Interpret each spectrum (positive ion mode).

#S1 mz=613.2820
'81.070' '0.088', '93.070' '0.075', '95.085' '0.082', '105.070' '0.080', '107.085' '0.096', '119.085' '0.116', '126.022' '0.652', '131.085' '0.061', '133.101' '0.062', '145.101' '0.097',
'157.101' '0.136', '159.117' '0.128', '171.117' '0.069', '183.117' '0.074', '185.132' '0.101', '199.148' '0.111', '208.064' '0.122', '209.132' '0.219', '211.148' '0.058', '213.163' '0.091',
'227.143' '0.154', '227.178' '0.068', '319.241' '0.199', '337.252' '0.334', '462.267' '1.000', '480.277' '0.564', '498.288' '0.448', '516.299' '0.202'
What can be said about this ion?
The ion is C26H49N2O10S2+. Class: Steroids and steroid derivatives. Elutes at 314 s.
Fragment ions: m/z 81.070 C6H9+ | m/z 93.070 C7H9+ | m/z 95.085 C7H11+ | m/z 105.070 C8H9+ | m/z 107.085 C8H11+ | m/z 119.085 C9H11+ | m/z 126.022 C2H8NO3S+ | m/z 131.085 C10H11+ | m/z 133.101 C10H13+ | m/z 145.101 C11H13+ | m/z 157.101 C12H13+ | m/z 159.117 C12H15+ | m/z 171.117 C13H15+ | m/z 183.117 C14H15+ | m/z 185.132 C14H17+ | m/z 199.148 C15H19+ | m/z 208.064 C7H14NO4S+ | m/z 211.148 C16H19+ | m/z 213.163 C16H21+ | m/z 227.143 C16H19O+ | m/z 227.178 C17H23+ | m/z 516.299 C26H46NO7S+ loss of H3NO3S

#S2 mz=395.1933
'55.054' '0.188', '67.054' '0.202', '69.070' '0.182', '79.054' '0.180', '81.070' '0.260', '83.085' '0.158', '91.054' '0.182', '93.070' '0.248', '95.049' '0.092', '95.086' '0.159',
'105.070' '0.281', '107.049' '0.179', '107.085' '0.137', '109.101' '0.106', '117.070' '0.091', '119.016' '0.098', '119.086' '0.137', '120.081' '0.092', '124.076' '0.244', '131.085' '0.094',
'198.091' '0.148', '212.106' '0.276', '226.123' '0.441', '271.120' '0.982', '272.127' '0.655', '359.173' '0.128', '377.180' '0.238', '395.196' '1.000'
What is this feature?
Fragments with one fitting formula: 131.085 C10H11+, 124.076 C7H10NO+, 120.081 C8H10N+, 119.086 C9H11+, 117.070 C9H9+, 109.101 C8H13+, 107.085 C8H11+, 107.049 C7H7O+, 105.070 C8H9+, 95.086 C7H11+, 95.049 C6H7O+, 93.070 C7H9+, 91.054 C7H7+, 83.085 C6H11+, 81.070 C6H9+, 79.054 C6H7+, 69.070 C5H9+, 67.054 C5H7+, 55.054 C4H7+. Ranked ion formulas (unconfirmed): C18H27N4O6+ 0.21. Elutes at 312 s.

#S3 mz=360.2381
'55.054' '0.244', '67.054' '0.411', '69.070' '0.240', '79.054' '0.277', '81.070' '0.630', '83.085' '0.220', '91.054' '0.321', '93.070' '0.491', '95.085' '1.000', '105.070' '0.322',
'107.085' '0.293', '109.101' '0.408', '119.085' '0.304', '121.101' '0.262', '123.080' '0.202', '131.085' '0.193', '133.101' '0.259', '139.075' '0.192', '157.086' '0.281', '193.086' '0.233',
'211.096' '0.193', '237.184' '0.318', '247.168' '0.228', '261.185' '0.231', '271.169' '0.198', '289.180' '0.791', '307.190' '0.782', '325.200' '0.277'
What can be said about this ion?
Likely formula C18H30O6 ([M+NH4]+, ion C18H34NO6+). Elutes at 312 s.
Fragment ions: m/z 55.054 C4H7+ | m/z 67.054 C5H7+ | m/z 69.070 C5H9+ | m/z 79.054 C6H7+ | m/z 81.070 C6H9+ | m/z 83.085 C6H11+ | m/z 91.054 C7H7+ | m/z 93.070 C7H9+ | m/z 95.085 C7H11+ | m/z 105.070 C8H9+ | m/z 107.085 C8H11+ | m/z 109.101 C8H13+ | m/z 119.085 C9H11+ | m/z 121.101 C9H13+ | m/z 123.080 C8H11O+ | m/z 131.085 C10H11+ | m/z 133.101 C10H13+ | m/z 139.075 C8H11O2+ | m/z 157.086 C8H13O3+ | m/z 193.086 C11H13O3+ loss of C7H21NO3 | m/z 237.184 C15H25O2+ loss of C3H9NO4 | m/z 247.168 C16H23O2+ loss of C2H11NO4 | m/z 261.185 C17H25O2+ loss of CH9NO4 | m/z 271.169 C18H23O2+ loss of H11NO4 | m/z 289.180 C18H25O3+ loss of H9NO3 | m/z 307.190 C18H27O4+ loss of 2 H2O + NH3 | m/z 325.200 C18H29O5+ loss of H2O + NH3

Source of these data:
Organism or sample type: Mus musculus
MS platform: Q Exactive
Project: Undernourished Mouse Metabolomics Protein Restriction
